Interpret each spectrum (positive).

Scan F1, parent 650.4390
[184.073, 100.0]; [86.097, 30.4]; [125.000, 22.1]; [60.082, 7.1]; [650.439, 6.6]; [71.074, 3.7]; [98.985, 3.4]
Likely the lipid PC 25:1;O (C33H65NO9P, [M]+). Estimated probability 0.70. CE 27.5.
Peaks: 60.082 = C3H10N+ | 86.097 = C5H12N+ | 125.000 = C2H6O4P+ | 184.073 = C5H15NO4P+ | 650.439 = C33H65NO9P+ (precursor)

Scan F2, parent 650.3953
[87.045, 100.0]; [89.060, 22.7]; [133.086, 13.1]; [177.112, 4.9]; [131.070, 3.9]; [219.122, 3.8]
[M+NH4]+ of C28H56O15, probably CC(=O)OCCOCCOCCOCCOCCOCCOCCOCCOCCOCCOCCOCCOCCO. Estimated probability 0.75. CE 27.5.
Possible structures for C28H56O15 [M+NH4]+ (probability): CC(=O)OCCOCCOCCOCCOCCOCCOCCOCCOCCOCCOCCOCCOCCO 0.75 | something else 0.25
Peaks: 87.045 = C4H7O2+ | 89.060 = C4H9O2+ | 133.086 = C6H13O3+ | 177.112 = C8H17O4+

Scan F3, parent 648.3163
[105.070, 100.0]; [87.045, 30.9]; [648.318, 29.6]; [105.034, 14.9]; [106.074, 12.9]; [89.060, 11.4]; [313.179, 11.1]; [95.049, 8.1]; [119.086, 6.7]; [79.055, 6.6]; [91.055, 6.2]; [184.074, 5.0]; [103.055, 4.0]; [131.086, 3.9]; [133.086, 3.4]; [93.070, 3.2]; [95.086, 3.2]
Fragments with one fitting formula: 119.086 C9H11+, 105.070 C8H9+, 95.049 C6H7O+, 91.055 C7H7+, 89.060 C4H9O2+, 87.045 C4H7O2+, 79.055 C6H7+. Formula: undetermined. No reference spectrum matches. CE 27.5.

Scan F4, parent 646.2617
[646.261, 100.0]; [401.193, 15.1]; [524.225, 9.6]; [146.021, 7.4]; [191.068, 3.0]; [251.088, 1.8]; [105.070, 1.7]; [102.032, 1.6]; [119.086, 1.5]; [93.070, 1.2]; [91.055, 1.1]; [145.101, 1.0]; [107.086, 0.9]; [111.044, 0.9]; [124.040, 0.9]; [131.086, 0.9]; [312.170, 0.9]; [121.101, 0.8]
Fragments with one fitting formula: 145.101 C11H13+, 131.086 C10H11+, 124.040 C6H6NO2+, 121.101 C9H13+, 119.086 C9H11+, 111.044 C6H7O2+, 107.086 C8H11+, 105.070 C8H9+, 93.070 C7H9+, 91.055 C7H7+. Formula: undetermined. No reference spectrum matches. CE 27.5.

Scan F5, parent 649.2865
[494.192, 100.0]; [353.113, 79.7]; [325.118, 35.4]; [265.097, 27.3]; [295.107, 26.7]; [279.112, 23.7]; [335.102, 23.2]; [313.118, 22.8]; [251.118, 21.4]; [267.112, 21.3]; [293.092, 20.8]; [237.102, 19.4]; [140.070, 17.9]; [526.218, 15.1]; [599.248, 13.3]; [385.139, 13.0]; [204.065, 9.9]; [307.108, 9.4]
Fragments with one fitting formula: 140.070 C7H10NO2+. Tentative formulas, best first: C34H41N4O9+ (96% of fragment height). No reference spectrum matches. CE 27.5.

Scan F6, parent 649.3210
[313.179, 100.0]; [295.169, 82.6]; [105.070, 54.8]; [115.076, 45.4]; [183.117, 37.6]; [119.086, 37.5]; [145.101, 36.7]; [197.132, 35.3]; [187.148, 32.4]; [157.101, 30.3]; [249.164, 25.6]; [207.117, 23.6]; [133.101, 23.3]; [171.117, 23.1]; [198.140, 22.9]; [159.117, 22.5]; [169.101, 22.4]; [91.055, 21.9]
Tentative formulas, best first: C34H49O12+ (100% of fragment height). Top candidate: [M+H]+ of C34H48O12. If C34H49O12+: fragment formulas: 313.179 C20H25O3+, 295.169 C20H23O2+, 249.164 C19H21+, 207.117 C16H15+, 197.132 C15H17+, 187.148 C14H19+, 183.117 C14H15+, 171.117 C13H15+, 169.101 C13H13+, 159.117 C12H15+, 157.101 C12H13+, 145.101 C11H13+, 133.101 C10H13+, 119.086 C9H11+, 115.076 C6H11O2+, 105.070 C8H9+, 91.055 C7H7+. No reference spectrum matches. CE 27.5.

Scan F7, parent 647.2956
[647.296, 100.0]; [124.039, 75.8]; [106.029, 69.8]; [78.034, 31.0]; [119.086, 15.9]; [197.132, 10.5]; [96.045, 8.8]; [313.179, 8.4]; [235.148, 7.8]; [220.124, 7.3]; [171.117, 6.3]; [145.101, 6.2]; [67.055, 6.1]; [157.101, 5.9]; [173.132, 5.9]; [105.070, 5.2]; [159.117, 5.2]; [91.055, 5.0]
C36H43N2O9+; most likely C36H42N2O9 as [M+H]+. No structure assigned. Estimated probability 0.73. CE 27.5.
Peaks: 67.055 = C5H7+ | 78.034 = C5H4N+ | 91.055 = C7H7+ | 96.045 = C5H6NO+ | 105.070 = C8H9+ | 106.029 = C6H4NO+ | 119.086 = C9H11+ | 124.039 = C6H6NO2+ | 145.101 = C11H13+ | 157.101 = C12H13+ | 159.117 = C12H15+ | 171.117 = C13H15+ | 173.132 = C13H17+ | 197.132 = C15H17+ | 235.148 = C18H19+ | 313.179 = C20H25O3+ | 647.296 = C36H43N2O9+ (precursor)

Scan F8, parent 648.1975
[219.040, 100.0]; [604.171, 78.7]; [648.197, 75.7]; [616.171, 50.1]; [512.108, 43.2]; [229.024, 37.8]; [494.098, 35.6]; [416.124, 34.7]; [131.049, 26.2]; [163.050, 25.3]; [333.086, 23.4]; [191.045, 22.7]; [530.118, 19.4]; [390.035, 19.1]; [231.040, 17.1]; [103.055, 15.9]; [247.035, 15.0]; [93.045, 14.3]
Mass differences fit CH4O to 616.171. Fragments with one fitting formula: 103.055 C8H7+, 93.045 C5H5N2+. Tentative formulas, best first: C36H30N3O9+ (97% of fragment height). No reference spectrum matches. CE 27.5.

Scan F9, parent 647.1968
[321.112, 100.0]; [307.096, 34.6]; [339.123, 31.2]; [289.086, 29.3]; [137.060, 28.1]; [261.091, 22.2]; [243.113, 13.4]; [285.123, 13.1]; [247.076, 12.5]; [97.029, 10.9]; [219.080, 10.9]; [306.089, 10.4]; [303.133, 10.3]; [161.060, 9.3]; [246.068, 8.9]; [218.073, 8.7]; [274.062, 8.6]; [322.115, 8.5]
Tentative composition C31H35O15+. Estimated probability 0.86. CE 27.5.
Peaks: 97.029 = C5H5O2+ | 137.060 = C8H9O2+ | 161.060 = C10H9O2+ | 219.080 = C16H11O+ | 247.076 = C17H11O2+ | 261.091 = C18H13O2+ | 289.086 = C19H13O3+ | 306.089 = C19H14O4+• | 307.096 = C19H15O4+ | 321.112 = C20H17O4+ | 339.123 = C20H19O5+

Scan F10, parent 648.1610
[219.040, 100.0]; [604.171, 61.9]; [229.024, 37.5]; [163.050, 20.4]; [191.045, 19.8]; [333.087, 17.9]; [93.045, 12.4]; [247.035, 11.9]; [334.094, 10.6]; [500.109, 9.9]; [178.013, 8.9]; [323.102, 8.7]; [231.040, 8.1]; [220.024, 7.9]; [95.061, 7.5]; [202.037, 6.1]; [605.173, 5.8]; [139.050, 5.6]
Mass differences fit CO2 to 604.171. Fragments with one fitting formula: 139.050 C6H7N2O2+, 95.061 C5H7N2+, 93.045 C5H5N2+. Formula: undetermined. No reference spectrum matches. CE 27.5.

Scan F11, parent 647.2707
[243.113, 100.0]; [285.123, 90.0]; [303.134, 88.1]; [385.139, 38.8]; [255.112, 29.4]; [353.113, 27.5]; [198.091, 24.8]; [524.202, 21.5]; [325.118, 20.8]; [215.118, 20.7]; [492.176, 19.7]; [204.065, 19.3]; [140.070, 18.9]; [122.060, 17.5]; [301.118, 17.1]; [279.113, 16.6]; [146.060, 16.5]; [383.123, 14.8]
Tentative composition C34H39N4O9+. Estimated probability 0.81. CE 27.5.
Peaks: 122.060 = C7H8NO+ | 140.070 = C7H10NO2+ | 146.060 = C9H8NO+ | 198.091 = C13H12NO+ | 204.065 = C11H10NO3+ | 215.118 = C13H15N2O+ | 243.113 = C14H15N2O2+ | 255.112 = C15H15N2O2+ | 279.113 = C17H15N2O2+ | 285.123 = C16H17N2O3+ | 301.118 = C16H17N2O4+ | 303.134 = C16H19N2O4+ | 325.118 = C18H17N2O4+ | 353.113 = C19H17N2O5+ | 383.123 = C20H19N2O6+ | 385.139 = C20H21N2O6+ | 492.176 = C26H26N3O7+ | 524.202 = C27H30N3O8+

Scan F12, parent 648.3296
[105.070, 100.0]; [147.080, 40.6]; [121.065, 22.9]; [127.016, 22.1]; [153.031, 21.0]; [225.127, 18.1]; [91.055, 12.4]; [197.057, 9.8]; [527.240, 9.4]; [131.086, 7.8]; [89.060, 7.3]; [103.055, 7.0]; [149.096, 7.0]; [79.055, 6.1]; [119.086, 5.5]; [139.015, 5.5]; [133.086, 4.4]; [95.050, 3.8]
Fragments with one fitting formula: 149.096 C10H13O+, 131.086 C10H11+, 121.065 C8H9O+, 119.086 C9H11+, 105.070 C8H9+, 103.055 C8H7+, 91.055 C7H7+, 89.060 C4H9O2+, 79.055 C6H7+. Tentative formulas, best first: C34H51NO9P+ (100% of fragment height). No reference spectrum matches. CE 27.5.

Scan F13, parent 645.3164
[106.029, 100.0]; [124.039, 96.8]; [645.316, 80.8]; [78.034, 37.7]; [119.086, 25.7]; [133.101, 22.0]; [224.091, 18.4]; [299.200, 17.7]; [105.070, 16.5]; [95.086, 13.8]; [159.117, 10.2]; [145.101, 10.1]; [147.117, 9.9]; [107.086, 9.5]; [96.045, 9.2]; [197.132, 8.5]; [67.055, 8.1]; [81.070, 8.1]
Tentative composition C37H45N2O8+. Estimated probability 0.60. CE 27.5.
Peaks: 67.055 = C5H7+ | 78.034 = C5H4N+ | 81.070 = C6H9+ | 95.086 = C7H11+ | 96.045 = C5H6NO+ | 105.070 = C8H9+ | 106.029 = C6H4NO+ | 107.086 = C8H11+ | 119.086 = C9H11+ | 124.039 = C6H6NO2+ | 133.101 = C10H13+ | 145.101 = C11H13+ | 147.117 = C11H15+ | 159.117 = C12H15+ | 197.132 = C15H17+ | 224.091 = C11H14NO4+ | 299.200 = C20H27O2+ | 645.316 = C37H45N2O8+ (precursor)

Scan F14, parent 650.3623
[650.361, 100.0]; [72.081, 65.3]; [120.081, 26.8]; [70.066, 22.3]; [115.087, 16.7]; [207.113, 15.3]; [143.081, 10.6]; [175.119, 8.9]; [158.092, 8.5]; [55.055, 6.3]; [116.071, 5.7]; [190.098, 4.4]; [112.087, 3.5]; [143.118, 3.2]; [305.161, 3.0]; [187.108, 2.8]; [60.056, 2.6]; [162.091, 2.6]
Fragments with one fitting formula: 158.092 C6H12N3O2+, 143.081 C6H11N2O2+, 120.081 C8H10N+, 116.071 C5H10NO2+, 115.087 C5H11N2O+, 112.087 C5H10N3+. Commonly read as 120.081 (phenylalanine immonium), though other structures fit. Formula: undetermined. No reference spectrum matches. CE 27.5.

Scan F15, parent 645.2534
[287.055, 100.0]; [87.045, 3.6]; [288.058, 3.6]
Tentative composition C33H41O13+. Estimated probability 0.51. CE 27.5.
Peaks: 287.055 = C15H11O6+

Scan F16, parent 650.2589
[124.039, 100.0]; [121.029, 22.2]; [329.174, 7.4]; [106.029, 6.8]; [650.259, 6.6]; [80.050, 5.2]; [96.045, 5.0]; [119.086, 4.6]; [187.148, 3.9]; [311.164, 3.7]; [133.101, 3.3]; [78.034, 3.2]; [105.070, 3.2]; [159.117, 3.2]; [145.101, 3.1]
Tentative composition C35H40NO11+. Estimated probability 0.60. CE 27.5.
Peaks: 80.050 = C5H6N+ | 96.045 = C5H6NO+ | 106.029 = C6H4NO+ | 119.086 = C9H11+ | 121.029 = C7H5O2+ | 124.039 = C6H6NO2+ | 329.174 = C20H25O4+ | 650.259 = C35H40NO11+ (precursor)

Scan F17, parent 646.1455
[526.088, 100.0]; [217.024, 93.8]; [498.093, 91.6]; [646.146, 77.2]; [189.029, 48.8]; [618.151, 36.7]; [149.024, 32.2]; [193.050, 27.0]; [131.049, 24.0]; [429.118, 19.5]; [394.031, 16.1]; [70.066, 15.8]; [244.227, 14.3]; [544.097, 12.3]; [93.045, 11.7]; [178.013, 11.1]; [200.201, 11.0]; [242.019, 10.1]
Mass differences fit CO to 618.151. Fragments with one fitting formula: 93.045 C5H5N2+. Formula: undetermined. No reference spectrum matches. CE 27.5.

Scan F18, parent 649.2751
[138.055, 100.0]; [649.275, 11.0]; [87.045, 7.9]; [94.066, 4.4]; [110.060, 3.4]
Fragments with one fitting formula: 138.055 C7H8NO2+, 87.045 C4H7O2+. Tentative formulas, best first: C35H41N2O10+ (89% of fragment height). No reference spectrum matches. CE 27.5.

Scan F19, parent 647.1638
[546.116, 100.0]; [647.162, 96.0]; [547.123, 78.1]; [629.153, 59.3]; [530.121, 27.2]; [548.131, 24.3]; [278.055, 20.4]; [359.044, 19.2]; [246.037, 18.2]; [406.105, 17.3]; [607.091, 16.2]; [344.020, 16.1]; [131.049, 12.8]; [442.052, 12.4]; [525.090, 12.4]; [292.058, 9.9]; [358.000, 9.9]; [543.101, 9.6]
Mass differences fit H2O to 629.153. Tentative formulas, best first: C30H32ClN2O12+ (92% of fragment height). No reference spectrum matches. CE 27.5.

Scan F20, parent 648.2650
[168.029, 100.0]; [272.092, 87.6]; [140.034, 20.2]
Tentative formulas, best first: C32H42NO13+ (92% of fragment height). If C32H42NO13+: peaks explained: 272.092 C15H14NO4+, 168.029 C7H6NO4+. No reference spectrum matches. CE 27.5.

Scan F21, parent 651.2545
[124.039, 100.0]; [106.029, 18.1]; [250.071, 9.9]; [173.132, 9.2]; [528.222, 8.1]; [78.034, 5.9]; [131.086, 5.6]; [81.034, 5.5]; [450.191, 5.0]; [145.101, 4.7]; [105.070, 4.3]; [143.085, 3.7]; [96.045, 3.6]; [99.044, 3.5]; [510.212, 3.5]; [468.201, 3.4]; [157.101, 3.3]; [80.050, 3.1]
C34H39N2O11+; most likely C34H38N2O11 as [M+H]+. No structure assigned. Estimated probability 0.85. CE 27.5.
Peaks: 78.034 = C5H4N+ | 81.034 = C5H5O+ | 105.070 = C8H9+ | 106.029 = C6H4NO+ | 124.039 = C6H6NO2+ | 131.086 = C10H11+ | 145.101 = C11H13+ | 173.132 = C13H17+ | 250.071 = C12H12NO5+ | 450.191 = C26H28NO6+ | 528.222 = C28H34NO9+

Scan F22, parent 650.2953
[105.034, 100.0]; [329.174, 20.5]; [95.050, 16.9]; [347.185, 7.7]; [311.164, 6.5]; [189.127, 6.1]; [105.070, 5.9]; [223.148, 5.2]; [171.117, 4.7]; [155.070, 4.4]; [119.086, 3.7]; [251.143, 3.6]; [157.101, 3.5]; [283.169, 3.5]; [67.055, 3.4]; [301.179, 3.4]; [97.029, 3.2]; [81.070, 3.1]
Fragments with one fitting formula: 105.070 C8H9+, 95.050 C6H7O+. Tentative formulas, best first: C36H44NO10+ (93% of fragment height). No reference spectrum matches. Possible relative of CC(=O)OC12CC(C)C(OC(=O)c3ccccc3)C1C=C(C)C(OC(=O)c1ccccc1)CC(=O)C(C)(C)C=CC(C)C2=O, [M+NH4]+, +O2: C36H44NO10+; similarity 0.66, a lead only. CE 27.5.

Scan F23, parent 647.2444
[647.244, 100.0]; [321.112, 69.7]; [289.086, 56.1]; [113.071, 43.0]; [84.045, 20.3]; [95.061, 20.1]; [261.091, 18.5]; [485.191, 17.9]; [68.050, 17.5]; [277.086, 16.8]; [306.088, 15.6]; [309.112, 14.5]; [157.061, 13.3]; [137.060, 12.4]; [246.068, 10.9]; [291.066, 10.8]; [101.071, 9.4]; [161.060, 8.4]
Mass differences fit C6H10O5 to 485.191. Fragments with one fitting formula: 157.061 C6H9N2O3+, 113.071 C5H9N2O+, 101.071 C4H9N2O+, 95.061 C5H7N2+, 84.045 C4H6NO+. Commonly read as 84.045 (glutamate or glutamine fragment), though other structures fit. Tentative formulas, best first: C31H39N2O13+ (92% of fragment height). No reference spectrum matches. CE 27.5.

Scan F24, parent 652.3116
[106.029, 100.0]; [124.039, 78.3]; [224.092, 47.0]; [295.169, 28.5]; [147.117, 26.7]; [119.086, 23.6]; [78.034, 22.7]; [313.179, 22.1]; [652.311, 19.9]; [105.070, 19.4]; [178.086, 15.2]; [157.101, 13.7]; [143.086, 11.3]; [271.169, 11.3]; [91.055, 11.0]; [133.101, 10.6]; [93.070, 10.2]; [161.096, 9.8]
Tentative composition C36H46NO10+. Estimated probability 0.62. CE 27.5.
Peaks: 78.034 = C5H4N+ | 91.055 = C7H7+ | 93.070 = C7H9+ | 105.070 = C8H9+ | 106.029 = C6H4NO+ | 119.086 = C9H11+ | 124.039 = C6H6NO2+ | 133.101 = C10H13+ | 143.086 = C11H11+ | 147.117 = C11H15+ | 157.101 = C12H13+ | 161.096 = C11H13O+ | 178.086 = C10H12NO2+ | 224.092 = C11H14NO4+ | 271.169 = C18H23O2+ | 295.169 = C20H23O2+ | 313.179 = C20H25O3+ | 652.311 = C36H46NO10+ (precursor)

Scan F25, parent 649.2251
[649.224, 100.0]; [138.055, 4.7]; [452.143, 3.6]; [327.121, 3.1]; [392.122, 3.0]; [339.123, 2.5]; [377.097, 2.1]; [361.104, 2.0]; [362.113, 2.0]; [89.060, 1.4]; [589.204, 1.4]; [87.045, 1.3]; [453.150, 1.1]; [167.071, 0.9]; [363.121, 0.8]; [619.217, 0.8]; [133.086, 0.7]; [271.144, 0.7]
Mass differences fit C2H4O2 to 589.204. Fragments with one fitting formula: 167.071 C9H11O3+, 138.055 C7H8NO2+, 133.086 C6H13O3+, 89.060 C4H9O2+, 87.045 C4H7O2+. Commonly read as 89.060 (polyethylene glycol unit), though other structures fit. Formula: undetermined. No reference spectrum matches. CE 27.5.

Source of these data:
Organism listed for the study: Scutellaria barbata
Mass spectrometer: Q Exactive
Title: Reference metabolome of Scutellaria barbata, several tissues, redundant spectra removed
